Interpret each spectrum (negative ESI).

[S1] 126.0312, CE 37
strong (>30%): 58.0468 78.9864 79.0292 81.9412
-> Tentative composition C4H4N3O2-. Some main peaks are unassigned, so the spectrum may be mixed. Retention 3.9 min.

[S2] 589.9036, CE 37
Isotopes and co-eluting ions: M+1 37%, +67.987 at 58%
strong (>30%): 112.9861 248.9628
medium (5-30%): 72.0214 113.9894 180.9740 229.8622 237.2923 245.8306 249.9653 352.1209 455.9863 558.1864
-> Reads as inorganic or metal-containing ion. Retention 4.0 min.

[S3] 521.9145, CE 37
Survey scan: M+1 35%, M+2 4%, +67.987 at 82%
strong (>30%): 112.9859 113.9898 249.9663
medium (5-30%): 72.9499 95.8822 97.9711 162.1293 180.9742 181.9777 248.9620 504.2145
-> Reads as inorganic or metal-containing ion. Retention 3.9 min.

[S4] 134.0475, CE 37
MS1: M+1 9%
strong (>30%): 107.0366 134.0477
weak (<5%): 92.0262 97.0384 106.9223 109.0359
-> [M-H]- of C5H5N5, probably Adenine, Nc1nc[nH]c2ncnc1-2. Retention 3.9 min.
Peak formulas, by exact mass: m/z 92.0262 C4H2N3- (loss of CH2N2) | m/z 107.0366 C4H3N4- (loss of HCN) | m/z 134.0477 C5H4N5- precursor
Structure candidates for C5H5N5 [M-H]-, most likely first: Adenine, Nc1nc[nH]c2ncnc1-2 (76%) | 1H-Pyrazolo[3,4-d]pyrimidin-4-amine, Nc1ncnc2[nH]ncc12 (4%) | 1,6-dihydroimidazo[4,5-e][1,2,4]triazepine, C1=NNC=Nc2nc[nH]c21 (3%) | something else (17%)

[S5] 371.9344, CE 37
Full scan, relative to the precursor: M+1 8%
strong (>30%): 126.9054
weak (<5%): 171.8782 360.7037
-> Reads as inorganic or metal-containing ion. Retention 3.9 min.

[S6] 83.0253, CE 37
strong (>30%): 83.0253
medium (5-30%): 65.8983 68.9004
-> Composition C3H3N2O-; not identified further. May be an in-source fragment. Retention 4.0 min.

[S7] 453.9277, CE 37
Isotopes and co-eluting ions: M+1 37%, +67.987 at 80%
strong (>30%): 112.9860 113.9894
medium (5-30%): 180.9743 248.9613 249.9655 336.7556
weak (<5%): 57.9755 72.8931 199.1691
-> Reads as inorganic or metal-containing ion. Retention 3.9 min.

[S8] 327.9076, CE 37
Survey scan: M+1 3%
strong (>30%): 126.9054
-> Reads as inorganic or metal-containing ion. Retention 4.0 min.

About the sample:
Organism: Mus musculus
Acquired on: Thermo Q Exactive Plus Orbitrap
Run details: material: primary hepatocytes; treatment: 5 mM glutamine resupply after glutamine-free medium; genotype: wild type; time: 60 min after glutamine; chromatography: Other; HILICpak VT50 2D column (150 mm x 2.0 mm, 5 µm particle size, Shodex, Japan)
Dataset: GLS2KO vs WT mouse hepatocytes
